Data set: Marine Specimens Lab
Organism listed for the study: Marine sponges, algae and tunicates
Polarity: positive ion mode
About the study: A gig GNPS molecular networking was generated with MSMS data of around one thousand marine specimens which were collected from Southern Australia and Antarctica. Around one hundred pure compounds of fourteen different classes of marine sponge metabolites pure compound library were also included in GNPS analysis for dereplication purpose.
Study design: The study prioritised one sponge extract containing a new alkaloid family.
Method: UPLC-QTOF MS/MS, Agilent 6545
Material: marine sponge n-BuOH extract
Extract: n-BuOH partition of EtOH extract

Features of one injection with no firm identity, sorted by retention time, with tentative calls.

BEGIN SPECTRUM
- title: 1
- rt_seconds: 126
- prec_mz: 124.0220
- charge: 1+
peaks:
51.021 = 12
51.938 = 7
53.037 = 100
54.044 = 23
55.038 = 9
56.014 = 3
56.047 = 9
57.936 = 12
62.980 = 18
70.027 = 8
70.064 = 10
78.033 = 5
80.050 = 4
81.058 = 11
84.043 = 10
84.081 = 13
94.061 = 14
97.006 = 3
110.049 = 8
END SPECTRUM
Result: Formula candidates: C6H6NS+, score 0.23. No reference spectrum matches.

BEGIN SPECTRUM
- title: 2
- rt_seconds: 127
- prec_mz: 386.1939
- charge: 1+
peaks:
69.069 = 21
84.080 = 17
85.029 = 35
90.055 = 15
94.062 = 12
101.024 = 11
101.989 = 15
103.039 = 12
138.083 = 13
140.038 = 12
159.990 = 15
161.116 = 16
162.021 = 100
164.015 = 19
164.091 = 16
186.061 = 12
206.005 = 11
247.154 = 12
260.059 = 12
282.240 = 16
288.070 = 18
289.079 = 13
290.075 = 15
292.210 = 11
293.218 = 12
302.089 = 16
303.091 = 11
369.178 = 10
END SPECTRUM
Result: Small ions: 103.039 C4H7O3+, 90.055 C3H8NO2+, 85.029 C4H5O2+, 84.080 C5H10N+, 69.069 C5H9+. Commonly read as 84.080 (lysine or pipecolate immonium), though other structures fit. Formula: undetermined. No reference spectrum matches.

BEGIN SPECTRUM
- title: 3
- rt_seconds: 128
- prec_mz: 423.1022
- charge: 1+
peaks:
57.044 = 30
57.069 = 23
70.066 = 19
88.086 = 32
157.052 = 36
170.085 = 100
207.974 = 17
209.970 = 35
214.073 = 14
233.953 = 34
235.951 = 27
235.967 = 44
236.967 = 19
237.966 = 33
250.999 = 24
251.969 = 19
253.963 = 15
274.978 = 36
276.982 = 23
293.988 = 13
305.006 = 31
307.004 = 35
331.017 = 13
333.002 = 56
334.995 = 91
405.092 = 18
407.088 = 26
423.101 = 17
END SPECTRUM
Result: Precursor loses H2O to 405.092. Small ions: 88.086 C3H10N3+, 70.066 C4H8N+, 57.069 C4H9+, 57.044 C2H5N2+. Commonly read as 70.066 (proline immonium), though other structures fit. Formula: undetermined. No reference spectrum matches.

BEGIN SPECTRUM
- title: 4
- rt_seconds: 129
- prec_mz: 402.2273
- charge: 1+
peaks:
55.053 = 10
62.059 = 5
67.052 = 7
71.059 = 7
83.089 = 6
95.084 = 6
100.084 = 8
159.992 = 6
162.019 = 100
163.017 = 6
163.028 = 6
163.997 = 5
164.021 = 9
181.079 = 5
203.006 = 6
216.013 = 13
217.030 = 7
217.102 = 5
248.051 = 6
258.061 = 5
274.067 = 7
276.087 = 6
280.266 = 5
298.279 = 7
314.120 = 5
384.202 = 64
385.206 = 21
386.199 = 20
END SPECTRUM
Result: Small ions: 71.059 C3H7N2+, 62.059 C2H8NO+, 55.053 C4H7+. Formula: undetermined. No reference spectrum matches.

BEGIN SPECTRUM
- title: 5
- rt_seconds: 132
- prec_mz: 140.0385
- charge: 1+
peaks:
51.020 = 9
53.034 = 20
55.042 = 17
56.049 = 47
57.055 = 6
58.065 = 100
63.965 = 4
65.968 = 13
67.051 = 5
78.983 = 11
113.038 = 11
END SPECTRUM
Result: C3H10NO3S+; most likely C3H9NO3S as [M+H]+. No structure assigned. A better scan would help confirm this. Confidence 0.78.
Annotated peaks: 58.065 C3H8N+ (loss of H2O3S); 56.049 C3H6N+ (loss of H4O3S)
Possible structures for C3H9NO3S [M+H]+ (probability): N-Methyltaurine, CNCCS(=O)(=O)O: 29%; Homotaurine, NCCCS(=O)(=O)O: 19%; other: 52%

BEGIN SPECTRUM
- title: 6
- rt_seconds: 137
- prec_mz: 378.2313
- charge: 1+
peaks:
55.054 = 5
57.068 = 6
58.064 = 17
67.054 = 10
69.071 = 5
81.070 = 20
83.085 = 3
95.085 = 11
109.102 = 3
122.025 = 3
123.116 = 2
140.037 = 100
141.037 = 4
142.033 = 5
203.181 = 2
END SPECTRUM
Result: Small ions: 81.070 C6H9+, 58.064 C3H8N+, 55.054 C4H7+. Formula candidates: C18H36NO5S+, score 0.11. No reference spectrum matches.

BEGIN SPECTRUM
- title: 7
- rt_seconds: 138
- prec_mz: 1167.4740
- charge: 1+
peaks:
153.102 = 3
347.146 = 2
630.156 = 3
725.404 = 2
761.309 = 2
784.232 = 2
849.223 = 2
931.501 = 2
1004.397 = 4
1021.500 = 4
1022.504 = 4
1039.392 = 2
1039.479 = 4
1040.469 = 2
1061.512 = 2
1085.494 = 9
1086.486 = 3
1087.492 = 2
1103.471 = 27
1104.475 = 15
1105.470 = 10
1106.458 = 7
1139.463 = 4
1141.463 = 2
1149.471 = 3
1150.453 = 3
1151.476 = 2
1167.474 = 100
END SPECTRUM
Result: Precursor loses NH3 to 1150.453, H2O to 1149.471. Formula: undetermined. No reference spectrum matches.

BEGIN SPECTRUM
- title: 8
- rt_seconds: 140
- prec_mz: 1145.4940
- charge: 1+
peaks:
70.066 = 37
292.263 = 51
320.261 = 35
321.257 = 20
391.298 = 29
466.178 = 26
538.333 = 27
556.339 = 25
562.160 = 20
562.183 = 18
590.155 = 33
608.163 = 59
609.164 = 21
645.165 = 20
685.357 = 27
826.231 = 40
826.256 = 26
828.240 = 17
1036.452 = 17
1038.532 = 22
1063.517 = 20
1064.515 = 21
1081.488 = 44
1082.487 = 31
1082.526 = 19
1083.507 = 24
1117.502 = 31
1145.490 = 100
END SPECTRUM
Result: Precursor loses CO to 1117.502, CH2O2 + H2O to 1081.488. Small ions: 70.066 C4H8N+. Commonly read as 70.066 (proline immonium), though other structures fit. Formula: undetermined. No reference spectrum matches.
